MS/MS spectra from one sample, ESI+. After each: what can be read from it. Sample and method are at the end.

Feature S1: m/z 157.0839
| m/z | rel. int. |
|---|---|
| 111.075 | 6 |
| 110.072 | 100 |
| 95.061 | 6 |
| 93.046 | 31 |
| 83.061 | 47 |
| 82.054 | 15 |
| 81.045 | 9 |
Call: No annotation. Retention time: 0.2 min.

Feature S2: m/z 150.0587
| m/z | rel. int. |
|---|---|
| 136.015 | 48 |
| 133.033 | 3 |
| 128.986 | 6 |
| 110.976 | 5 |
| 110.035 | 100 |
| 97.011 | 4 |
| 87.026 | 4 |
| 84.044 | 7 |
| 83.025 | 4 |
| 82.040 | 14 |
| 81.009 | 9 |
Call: Best ion formula, uncertain: C5H12NO2S+. Much of the strong signal is not assigned to this ion. Retention time: 0.3 min.

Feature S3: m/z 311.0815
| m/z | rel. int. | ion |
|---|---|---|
| 311.081 | 19 | C12H15N4O4S+ (precursor) |
| 245.104 | 12 | C12H13N4O2+ (loss of H2O2S) |
| 230.080 | 4 |  |
| 218.023 | 10 | C6H8N3O4S+ from *S(=O)(=O)Nc1cc(OC)nc(OC)n1 |
| 173.059 | 9 |  |
| 157.080 | 7 |  |
| 157.014 | 3 |  |
| 156.077 | 100 | C6H10N3O2+ from *Nc1cc(OC)nc(OC)n1 |
| 156.012 | 39 | C6H6NO2S+ from *S(=O)(=O)c1ccc(N)cc1 |
| 155.069 | 7 |  |
| 154.061 | 8 | C6H8N3O2+ from *Nc1cc(OC)nc(OC)n1 |
| 141.053 | 4 |  |
| 127.051 | 4 | C5H7N2O2+ (loss of C7H8N2O2S) |
| 108.045 | 33 | C6H6NO+ |
| 92.050 | 13 | C6H6N+ from *c1ccc(N)cc1 |
Call: Likely Sulfadimethoxine, COc1cc(NS(=O)(=O)c2ccc(N)cc2)nc(OC)n1 (C12H14N4O4S, [M+H]+). Retention time: 3.9 min.
Candidates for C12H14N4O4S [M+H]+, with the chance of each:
Sulfadimethoxine, COc1cc(NS(=O)(=O)c2ccc(N)cc2)nc(OC)n1, p=0.79
sulphamoprine, COc1cc(OC)nc(NS(=O)(=O)c2ccc(N)cc2)n1, p=0.09
Sulfadoxine, COc1ncnc(NS(=O)(=O)c2ccc(N)cc2)c1OC, p=0.05
none of these, p=0.07

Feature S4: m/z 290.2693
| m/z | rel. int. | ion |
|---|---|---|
| 290.270 | 23 | C16H36NO3+ (precursor) |
| 243.251 | 16 |  |
| 242.248 | 100 | C15H32NO+ (loss of CH4O2) |
| 210.224 | 5 |  |
| 122.084 | 5 |  |
| 118.125 | 6 |  |
| 88.075 | 10 |  |
| 83.086 | 7 | C6H11+ |
Call: Best ion formula, uncertain: C16H36NO3+. A better scan would help confirm this. Retention time: 5.4 min.

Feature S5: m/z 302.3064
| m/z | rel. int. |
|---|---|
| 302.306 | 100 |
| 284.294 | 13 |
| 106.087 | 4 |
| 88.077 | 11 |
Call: Ion formula C18H40NO2+; adduct and structure open. Retention time: 6.0 min.

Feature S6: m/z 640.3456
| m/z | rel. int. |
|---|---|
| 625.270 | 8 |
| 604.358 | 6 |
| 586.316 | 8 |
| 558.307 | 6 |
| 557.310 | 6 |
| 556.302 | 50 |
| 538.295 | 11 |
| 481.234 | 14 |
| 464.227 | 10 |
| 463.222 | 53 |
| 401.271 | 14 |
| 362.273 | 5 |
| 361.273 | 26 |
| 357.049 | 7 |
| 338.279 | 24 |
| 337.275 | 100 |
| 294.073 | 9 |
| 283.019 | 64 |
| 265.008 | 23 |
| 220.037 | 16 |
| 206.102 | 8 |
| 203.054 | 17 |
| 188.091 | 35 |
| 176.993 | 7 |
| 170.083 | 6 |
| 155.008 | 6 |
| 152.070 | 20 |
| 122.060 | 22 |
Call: Best ion formula, uncertain: C29H55NO12P+. Retention time: 6.1 min.

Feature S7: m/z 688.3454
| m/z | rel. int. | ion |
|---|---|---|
| 686.322 | 9 |  |
| 652.330 | 15 |  |
| 635.316 | 5 |  |
| 634.309 | 14 |  |
| 616.302 | 5 |  |
| 606.313 | 10 |  |
| 605.304 | 20 |  |
| 604.302 | 52 | C29H49O11P+• |
| 587.300 | 8 | C29H48O10P+ (loss of C4H7NO2) |
| 586.293 | 33 | C32H45NO7P+ (loss of CH10O5) |
| 526.293 | 5 | C27H45NO7P+ (loss of C6H10O5) |
| 482.240 | 5 | C24H36NO9+ |
| 481.230 | 21 |  |
| 386.277 | 25 |  |
| 385.273 | 100 |  |
| 294.073 | 12 | C10H17NO7P+ |
| 276.064 | 5 | C10H15NO6P+ |
| 220.038 | 21 | C7H11NO5P+ |
| 206.102 | 11 | C8H16NO5+ |
| 189.096 | 5 |  |
| 188.093 | 72 | C8H14NO4+ |
| 170.082 | 8 | C8H12NO3+ |
| 152.071 | 35 | C8H10NO2+ |
| 140.071 | 15 | C7H10NO2+ |
| 131.084 | 5 |  |
| 122.059 | 24 |  |
| 117.068 | 5 |  |
| 95.085 | 7 | C7H11+ |
Call: [M+H]+ of C33H54NO12P; a weak lead is CCC=CCC=CCC=CCC=CCC=CCC=CCCC(=O)OC(CO)COP(=O)(O)OCCNCC1(O)OCC(O)C(O)C1O or something close to it. Retention time: 6.1 min.
Candidates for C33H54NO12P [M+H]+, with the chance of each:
CCC=CCC=CCC=CCC=CCC=CCC=CCCC(=O)OC(CO)COP(=O)(O)OCCNCC1(O)OCC(O)C(O)C1O, p=0.37
CCC=CCC=CCC=CCC=CCC=CCC=CCCC(=O)OCC(O)COP(=O)(O)OCCNCC1(O)OCC(O)C(O)C1O, p=0.33
none of these, p=0.30

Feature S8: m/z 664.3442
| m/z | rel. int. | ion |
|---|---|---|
| 628.336 | 8 |  |
| 610.312 | 12 | C28H51O12P+• |
| 592.308 | 5 | C31H47NO8P+ (loss of H8O4) |
| 582.305 | 4 | C26H49NO11P+ (loss of C5H6O) |
| 581.305 | 20 |  |
| 580.305 | 52 | C30H47NO8P+ (loss of CH8O4) |
| 563.295 | 7 |  |
| 562.295 | 28 | C30H45NO7P+ (loss of CH10O5) |
| 487.254 | 5 |  |
| 485.202 | 18 |  |
| 457.228 | 9 |  |
| 362.276 | 16 |  |
| 361.276 | 100 | C23H37O3+ |
| 294.075 | 23 | C10H17NO7P+ |
| 286.991 | 13 |  |
| 220.038 | 10 | C7H11NO5P+ |
| 206.104 | 9 |  |
| 189.093 | 12 |  |
| 188.092 | 59 | C8H14NO4+ |
| 170.083 | 14 |  |
| 152.071 | 24 | C8H10NO2+ |
| 140.071 | 17 | C7H10NO2+ |
| 129.057 | 7 |  |
| 124.077 | 6 | C7H10NO+ |
| 122.060 | 16 | C7H8NO+ |
| 119.086 | 5 | C9H11+ |
| 107.085 | 5 | C8H11+ |
| 93.070 | 6 | C7H9+ |
Call: Likely formula C31H54NO12P ([M+H]+, ion C31H55NO12P+). Retention time: 6.1 min.
Candidates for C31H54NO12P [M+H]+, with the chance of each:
CCCCCC=CCC=CCC=CCC=CCCCC(=O)OC(CO)COP(=O)(O)OCCNCC1(O)OCC(O)C(O)C1O (in silico), p=0.13
CCCCCC=CCC=CCC=CCC=CCCCC(=O)OCC(O)COP(=O)(O)OCCNCC1(O)OCC(O)C(O)C1O (in silico), p=0.06
none of these, p=0.81

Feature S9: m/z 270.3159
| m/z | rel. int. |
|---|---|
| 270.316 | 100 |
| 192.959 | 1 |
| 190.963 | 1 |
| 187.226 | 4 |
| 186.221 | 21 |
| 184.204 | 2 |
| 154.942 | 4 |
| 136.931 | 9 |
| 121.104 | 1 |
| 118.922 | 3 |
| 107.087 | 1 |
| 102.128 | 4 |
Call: Ion formula C18H40N+; adduct and structure open. A better scan would help confirm this. Retention time: 6.2 min.

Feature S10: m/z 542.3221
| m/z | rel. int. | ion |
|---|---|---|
| 526.328 | 6 |  |
| 484.251 | 5 |  |
| 483.249 | 21 | C23H41NaO7P+ (loss of C3H9N) |
| 185.076 | 6 |  |
| 184.074 | 100 |  |
| 146.982 | 5 | C2H5NaO4P+ |
| 125.000 | 5 |  |
| 104.107 | 28 | C5H14NO+ |
| 86.098 | 5 |  |
Call: Best ion formula, uncertain: C26H50NNaO7P+. Retention time: 6.3 min.

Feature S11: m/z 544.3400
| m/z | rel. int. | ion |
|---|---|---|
| 544.340 | 17 | C28H51NO7P+ (precursor) |
| 526.329 | 3 |  |
| 483.247 | 7 |  |
| 185.077 | 8 |  |
| 184.074 | 100 | C5H15NO4P+ |
| 146.983 | 3 |  |
| 125.000 | 4 | C2H6O4P+ |
| 104.107 | 25 | C5H14NO+ |
| 86.097 | 6 | C5H12N+ |
Call: Likely the lipid LPC 20:4 (C28H50NO7P, [M+H]+). Retention time: 6.3 min.

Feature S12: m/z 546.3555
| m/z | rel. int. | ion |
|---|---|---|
| 546.356 | 15 | C28H53NO7P+ (precursor) |
| 185.076 | 7 |  |
| 184.073 | 100 | C5H15NO4P+ |
| 125.001 | 7 | C2H6O4P+ |
| 104.108 | 26 | C5H14NO+ |
| 86.097 | 7 | C5H12N+ |
Call: Likely the lipid LPC 20:3 (C28H52NO7P, [M+H]+). Retention time: 6.5 min.

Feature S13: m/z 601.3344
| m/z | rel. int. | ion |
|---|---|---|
| 343.312 | 4 |  |
| 342.309 | 24 |  |
| 341.305 | 100 | C21H41O3+ |
| 267.269 | 3 |  |
| 261.037 | 4 |  |
| 155.011 | 13 | C3H8O5P+ |
| 98.984 | 4 |  |
Call: Likely the lipid LPI 18:0 (C27H53O12P, [M+H]+). Retention time: 6.8 min.

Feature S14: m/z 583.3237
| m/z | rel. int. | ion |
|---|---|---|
| 429.320 | 4 |  |
| 421.270 | 7 |  |
| 342.309 | 16 |  |
| 341.306 | 46 | C21H41O3+ |
| 317.063 | 7 | C9H18O10P+ |
| 267.269 | 6 | C18H35O+ |
| 184.075 | 6 |  |
| 156.016 | 5 |  |
| 155.010 | 100 | C3H8O5P+ |
| 137.134 | 8 | C10H17+ |
| 98.983 | 13 |  |
| 97.103 | 5 |  |
| 85.102 | 3 |  |
Call: Likely the lipid LPI 18:0 (C27H53O12P, [M+H-H2O]+). Retention time: 6.8 min.

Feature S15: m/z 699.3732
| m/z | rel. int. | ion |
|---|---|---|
| 441.345 | 5 |  |
| 440.343 | 19 |  |
| 439.344 | 100 | C26H47O5+ |
| 437.197 | 6 | C19H34O9P+ |
| 341.299 | 4 |  |
| 271.116 | 4 |  |
| 226.956 | 7 |  |
| 195.096 | 4 |  |
| 184.074 | 16 | C9H12O4+• |
| 158.963 | 7 |  |
Call: Tentatively the lipid PI 23:1;O (C32H59O14P, [M+H]+). A better scan would help confirm this. Retention time: 7.2 min.

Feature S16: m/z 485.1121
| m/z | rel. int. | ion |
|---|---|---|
| 485.112 | 100 | C23H21F3N2NaO3S+ (precursor) |
| 226.959 | 3 |  |
| 219.097 | 3 |  |
| 163.075 | 3 | C10H11O2+ |
| 128.954 | 4 |  |
| 123.042 | 4 |  |
Call: Best ion formula, uncertain: C23H21F3N2NaO3S+. Another ion of the same compound would help confirm this. Retention time: 7.8 min.

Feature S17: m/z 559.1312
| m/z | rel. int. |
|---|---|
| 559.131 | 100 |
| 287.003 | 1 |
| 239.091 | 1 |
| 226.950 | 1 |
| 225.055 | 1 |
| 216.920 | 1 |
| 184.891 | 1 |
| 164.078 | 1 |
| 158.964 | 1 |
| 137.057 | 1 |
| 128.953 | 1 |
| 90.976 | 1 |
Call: Best ion formula, uncertain: C25H27N4O7S2+. A better scan would help confirm this. Retention time: 8.5 min.

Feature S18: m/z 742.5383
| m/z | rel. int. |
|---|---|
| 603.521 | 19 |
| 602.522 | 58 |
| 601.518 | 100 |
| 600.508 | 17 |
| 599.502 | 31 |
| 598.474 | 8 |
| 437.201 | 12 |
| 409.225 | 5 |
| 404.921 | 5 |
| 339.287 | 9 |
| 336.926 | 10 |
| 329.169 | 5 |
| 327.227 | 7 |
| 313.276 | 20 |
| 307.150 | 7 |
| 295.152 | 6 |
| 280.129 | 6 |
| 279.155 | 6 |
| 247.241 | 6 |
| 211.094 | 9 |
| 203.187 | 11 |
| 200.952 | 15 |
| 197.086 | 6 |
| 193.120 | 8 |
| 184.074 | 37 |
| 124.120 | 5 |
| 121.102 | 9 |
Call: Ion formula C41H77NO8P+; adduct and structure open. Retention time: 8.5 min.

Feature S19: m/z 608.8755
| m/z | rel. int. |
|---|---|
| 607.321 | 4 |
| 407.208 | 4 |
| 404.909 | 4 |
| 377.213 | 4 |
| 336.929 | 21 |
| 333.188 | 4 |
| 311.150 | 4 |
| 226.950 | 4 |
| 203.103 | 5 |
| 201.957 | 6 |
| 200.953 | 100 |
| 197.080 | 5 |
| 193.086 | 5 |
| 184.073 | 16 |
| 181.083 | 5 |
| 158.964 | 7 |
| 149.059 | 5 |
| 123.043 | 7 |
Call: Reads as inorganic or metal-containing ion. Retention time: 8.9 min.

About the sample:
Organism or sample type: Mus musculus
MS platform: maXis
Preparation in this study: Frozen tissue extracted with methanol-water (4:1); reverse phase C18 LC-MS/MS, positive electrospray, maXis II QTOF.
This injection: sex: male; latitude and longitude as deposited: 32.88 N, 117.23 W; extract: methanol-water (4:1); material: liver; method: C18 reverse phase, ESI positive, maXis II; treatment: gavage of labeled Leu-CA; medium: protein restricted
Title: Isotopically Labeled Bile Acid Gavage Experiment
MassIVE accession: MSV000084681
